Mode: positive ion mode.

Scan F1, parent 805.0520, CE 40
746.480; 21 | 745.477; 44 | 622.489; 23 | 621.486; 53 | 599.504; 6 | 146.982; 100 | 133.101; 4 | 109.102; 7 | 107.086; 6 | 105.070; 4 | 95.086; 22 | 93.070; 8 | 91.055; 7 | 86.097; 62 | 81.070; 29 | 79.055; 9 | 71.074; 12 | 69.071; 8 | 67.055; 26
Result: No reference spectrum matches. No formula scored well. Low-mass fragments fit 109.102 C8H13+, 107.086 C8H11+, 95.086 C7H11+, 93.070 C7H9+, 91.055 C7H7+, 86.097 C5H12N+, 81.070 C6H9+, 79.055 C6H7+, 69.071 C5H9+, 67.055 C5H7+. The spectrum may be mixed. Retention time: 9.5 min.

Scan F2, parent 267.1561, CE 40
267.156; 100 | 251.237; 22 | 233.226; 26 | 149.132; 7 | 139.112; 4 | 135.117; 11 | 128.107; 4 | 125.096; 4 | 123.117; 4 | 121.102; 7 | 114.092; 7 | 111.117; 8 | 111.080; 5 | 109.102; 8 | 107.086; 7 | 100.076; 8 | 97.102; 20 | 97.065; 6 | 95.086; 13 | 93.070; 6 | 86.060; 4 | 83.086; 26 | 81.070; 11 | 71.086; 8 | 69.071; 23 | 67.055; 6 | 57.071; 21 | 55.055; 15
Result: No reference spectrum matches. No formula scored well. Low-mass fragments fit 123.117 C9H15+, 114.092 C6H12NO+, 111.117 C8H15+, 109.102 C8H13+, 100.076 C5H10NO+, 97.102 C7H13+, 97.065 C6H9O+, 95.086 C7H11+, 86.060 C4H8NO+, 83.086 C6H11+, 81.070 C6H9+, 71.086 C5H11+, 69.071 C5H9+, 67.055 C5H7+, 57.071 C4H9+, 55.055 C4H7+. Retention time: 9.5 min.

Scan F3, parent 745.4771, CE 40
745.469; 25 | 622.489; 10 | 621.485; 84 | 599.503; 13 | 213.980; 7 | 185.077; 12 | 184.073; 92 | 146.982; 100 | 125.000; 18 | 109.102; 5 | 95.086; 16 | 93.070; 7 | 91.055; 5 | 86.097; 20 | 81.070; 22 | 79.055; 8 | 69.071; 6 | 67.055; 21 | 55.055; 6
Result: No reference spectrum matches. No formula scored well. Low-mass fragments fit 95.086 C7H11+, 93.070 C7H9+, 91.055 C7H7+, 86.097 C5H12N+, 81.070 C6H9+, 79.055 C6H7+, 69.071 C5H9+, 67.055 C5H7+, 55.055 C4H7+. Retention time: 9.5 min.

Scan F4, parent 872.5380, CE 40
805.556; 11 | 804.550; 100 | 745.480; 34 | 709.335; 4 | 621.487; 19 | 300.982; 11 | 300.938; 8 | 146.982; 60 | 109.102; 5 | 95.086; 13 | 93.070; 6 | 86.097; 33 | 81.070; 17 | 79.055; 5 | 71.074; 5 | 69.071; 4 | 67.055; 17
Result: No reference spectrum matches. No formula scored well. Low-mass fragments fit 95.086 C7H11+, 93.070 C7H9+, 86.097 C5H12N+, 81.070 C6H9+, 79.055 C6H7+, 67.055 C5H7+. Retention time: 9.5 min.

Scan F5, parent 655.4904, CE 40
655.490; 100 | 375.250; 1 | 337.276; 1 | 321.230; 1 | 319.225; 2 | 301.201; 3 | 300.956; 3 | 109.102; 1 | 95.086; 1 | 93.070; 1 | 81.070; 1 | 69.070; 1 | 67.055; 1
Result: Best ion formula, uncertain: C39H68NaO6+. Retention time: 9.5 min.
Peak formulas, by exact mass: 67.055 = C5H7+; 69.070 = C5H9+; 81.070 = C6H9+; 93.070 = C7H9+; 95.086 = C7H11+; 109.102 = C8H13+; 301.201 = C16H29O5+; 319.225 = C18H32NaO3+; 337.276 = C21H37O3+; 375.250 = C21H36NaO4+; 655.490 = C39H68NaO6+ precursor

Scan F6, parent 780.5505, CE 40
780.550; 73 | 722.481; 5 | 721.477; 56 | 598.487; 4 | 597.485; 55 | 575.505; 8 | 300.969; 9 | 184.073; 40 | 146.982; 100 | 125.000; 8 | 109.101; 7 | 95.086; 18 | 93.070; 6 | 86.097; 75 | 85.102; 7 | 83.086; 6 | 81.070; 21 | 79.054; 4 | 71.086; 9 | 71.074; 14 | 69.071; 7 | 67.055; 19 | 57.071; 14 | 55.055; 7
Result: Ion C42H80NNaO8P+, likely [M+Na]+ of C42H80NO8P; structure open. Likely class: Glycerophospholipids. Retention time: 9.5 min.
Peak formulas, by exact mass: 55.055 = C4H7+; 57.071 = C4H9+; 67.055 = C5H7+; 69.071 = C5H9+; 71.086 = C5H11+; 79.054 = C6H7+; 81.070 = C6H9+; 83.086 = C6H11+; 85.102 = C6H13+; 86.097 = C5H12N+; 93.070 = C7H9+; 95.086 = C7H11+; 109.101 = C8H13+; 146.982 = C2H5NaO4P+; 575.505 = C37H67O4+; 721.477 = C39H71NaO8P+ loss of C3H9N; 780.550 = C42H80NNaO8P+ precursor

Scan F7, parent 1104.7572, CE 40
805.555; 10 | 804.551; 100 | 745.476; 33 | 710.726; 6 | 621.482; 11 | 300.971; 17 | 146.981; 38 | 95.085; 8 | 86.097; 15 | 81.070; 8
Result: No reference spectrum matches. No formula scored well. Low-mass fragments fit 95.085 C7H11+, 86.097 C5H12N+, 81.070 C6H9+. Retention time: 9.5 min.

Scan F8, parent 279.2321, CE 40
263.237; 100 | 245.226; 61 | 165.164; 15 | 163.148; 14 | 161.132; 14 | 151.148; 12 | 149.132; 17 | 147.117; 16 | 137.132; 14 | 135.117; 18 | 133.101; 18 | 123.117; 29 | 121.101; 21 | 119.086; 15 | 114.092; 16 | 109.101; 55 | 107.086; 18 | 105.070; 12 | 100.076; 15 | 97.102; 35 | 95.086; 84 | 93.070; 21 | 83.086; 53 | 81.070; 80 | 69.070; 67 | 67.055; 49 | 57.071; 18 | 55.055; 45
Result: The ion is C18H31O2+. Retention time: 9.5 min.
Peak formulas, by exact mass: 55.055 = C4H7+; 57.071 = C4H9+; 67.055 = C5H7+; 69.070 = C5H9+; 81.070 = C6H9+; 83.086 = C6H11+; 93.070 = C7H9+; 95.086 = C7H11+; 97.102 = C7H13+; 105.070 = C8H9+; 107.086 = C8H11+; 109.101 = C8H13+; 119.086 = C9H11+; 121.101 = C9H13+; 123.117 = C9H15+; 133.101 = C10H13+; 135.117 = C10H15+; 137.132 = C10H17+; 147.117 = C11H15+; 149.132 = C11H17+; 151.148 = C11H19+; 161.132 = C12H17+; 163.148 = C12H19+; 165.164 = C12H21+

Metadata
Organism: Triticum aestivum
Mass spectrometer: Thermo Q Exactive HF-X Orbitrap
Material: grain
Method: positive polarity, C18
Extract: 80% methanol
Strain: Zhengmai 7698
Sample: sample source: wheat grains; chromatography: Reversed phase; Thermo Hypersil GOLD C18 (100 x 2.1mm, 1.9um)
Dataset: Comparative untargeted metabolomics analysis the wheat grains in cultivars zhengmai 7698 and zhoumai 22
